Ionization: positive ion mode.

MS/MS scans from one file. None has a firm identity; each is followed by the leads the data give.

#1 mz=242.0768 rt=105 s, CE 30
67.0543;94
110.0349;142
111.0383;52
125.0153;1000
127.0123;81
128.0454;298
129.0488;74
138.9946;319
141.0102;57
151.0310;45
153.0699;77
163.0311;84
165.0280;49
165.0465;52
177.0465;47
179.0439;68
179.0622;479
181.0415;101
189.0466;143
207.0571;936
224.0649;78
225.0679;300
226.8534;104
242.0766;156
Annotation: The ion is C9H12N3O5+. Another ion of the same compound would help confirm this. Some main peaks are unassigned, so the spectrum may be mixed.

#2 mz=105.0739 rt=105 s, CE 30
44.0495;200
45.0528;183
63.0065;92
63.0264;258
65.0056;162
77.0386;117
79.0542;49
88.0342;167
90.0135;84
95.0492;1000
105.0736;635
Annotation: The ion is C4H10NO2+. What was isolated is the M+1 isotope of that ion.

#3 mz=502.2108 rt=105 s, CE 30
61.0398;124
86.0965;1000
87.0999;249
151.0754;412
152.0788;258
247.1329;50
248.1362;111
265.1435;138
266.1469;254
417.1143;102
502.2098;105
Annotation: Small ions: 151.0754 C9H11O2+, 86.0965 C5H12N+. Possible markers: 86.0965 (leucine or isoleucine immonium). No formula scored well. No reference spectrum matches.

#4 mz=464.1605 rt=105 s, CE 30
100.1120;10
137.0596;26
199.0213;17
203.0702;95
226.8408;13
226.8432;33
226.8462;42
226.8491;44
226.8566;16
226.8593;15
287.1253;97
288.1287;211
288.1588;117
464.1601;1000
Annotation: Ion formula probably C21H28NaO10+. What was isolated is the M+1 isotope of that ion.

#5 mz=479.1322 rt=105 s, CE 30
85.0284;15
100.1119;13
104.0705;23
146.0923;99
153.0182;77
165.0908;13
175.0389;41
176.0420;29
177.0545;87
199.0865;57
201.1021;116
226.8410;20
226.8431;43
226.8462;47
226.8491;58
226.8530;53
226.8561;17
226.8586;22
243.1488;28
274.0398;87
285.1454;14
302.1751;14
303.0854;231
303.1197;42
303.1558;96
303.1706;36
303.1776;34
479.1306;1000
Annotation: Ion formula probably C21H28KO10+. Another ion of the same compound would help confirm this.

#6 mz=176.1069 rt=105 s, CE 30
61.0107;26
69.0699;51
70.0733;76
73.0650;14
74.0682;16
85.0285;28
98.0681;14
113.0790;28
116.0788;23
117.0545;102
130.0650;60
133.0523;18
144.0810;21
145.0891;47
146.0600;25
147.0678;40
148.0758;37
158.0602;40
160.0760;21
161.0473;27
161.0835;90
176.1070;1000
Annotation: The ion is C11H14NO+. (p = 0.92).
Peak formulas, by exact mass: m/z 69.0699 C5H9+ loss of C6H5NO; m/z 73.0650 C4H9O+ loss of C7H5N; m/z 130.0650 C9H8N+ loss of C2H6O; m/z 133.0523 C8H7NO+•; m/z 144.0810 C10H10N+ loss of CH4O; m/z 145.0891 C10H11N+•; m/z 146.0600 C9H8NO+ loss of C2H6; m/z 147.0678 C9H9NO+•; m/z 148.0758 C9H10NO+ loss of C2H4; m/z 160.0760 C10H10NO+ loss of CH4; m/z 161.0835 C10H11NO+•; m/z 176.1070 C11H14NO+ precursor
Possible structures for C11H13NO [M+H]+ (probability): 5-methoxy-2,4-dimethylindole, COc1ccc2[nH]c(C)cc2c1C (0.13); 3-ethyl-1-methoxy-1H-indole, CCc1cn(OC)c2ccccc12 (0.07); 5,6-diethylfuro[2,3-b]pyridine, CCc1cc2ccoc2nc1CC (0.04); 6-methoxy-1,2-dimethylindole, COc1ccc2cc(C)n(C)c2c1 (0.04); none of these (0.72)

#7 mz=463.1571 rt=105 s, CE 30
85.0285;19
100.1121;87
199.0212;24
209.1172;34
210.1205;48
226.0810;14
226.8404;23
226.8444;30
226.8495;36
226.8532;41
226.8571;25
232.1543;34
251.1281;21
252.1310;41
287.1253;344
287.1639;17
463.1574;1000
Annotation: Ion C21H28NaO10+, likely [M+Na]+ of C21H28O10; structure open. (p = 0.78).
Peak formulas, by exact mass: m/z 85.0285 C4H5O2+; m/z 199.0212 C6H8NaO6+; m/z 209.1172 C12H17O3+; m/z 251.1281 C14H19O4+; m/z 287.1253 C15H20NaO4+ loss of C6H8O6; m/z 287.1639 C18H23O3+ loss of C3H5NaO7; m/z 463.1574 C21H28NaO10+ precursor

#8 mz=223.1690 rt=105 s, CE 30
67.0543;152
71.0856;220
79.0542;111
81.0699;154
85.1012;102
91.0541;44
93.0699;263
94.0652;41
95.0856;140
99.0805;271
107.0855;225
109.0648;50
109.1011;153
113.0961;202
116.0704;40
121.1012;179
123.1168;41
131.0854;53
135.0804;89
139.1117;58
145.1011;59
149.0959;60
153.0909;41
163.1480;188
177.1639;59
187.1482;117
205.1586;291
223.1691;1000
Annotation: Precursor loses H2O to 205.1586, 2 H2O to 187.1482, CH2O2 to 177.1639, C2H4O2 to 163.1480. Small ions: 163.1480 C12H19+, 153.0909 C9H13O2+, 149.0959 C10H13O+, 139.1117 C9H15O+, 135.0804 C9H11O+, 123.1168 C9H15+, 121.1012 C9H13+, 113.0961 C7H13O+, 109.1011 C8H13+, 109.0648 C7H9O+, 107.0855 C8H11+, 99.0805 C6H11O+, 95.0856 C7H11+, 93.0699 C7H9+, 91.0541 C7H7+, 85.1012 C6H13+, 81.0699 C6H9+, 79.0542 C6H7+, 71.0856 C5H11+, 67.0543 C5H7+. Possible markers: 91.0541 (benzyl or tropylium). No formula scored well. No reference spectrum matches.
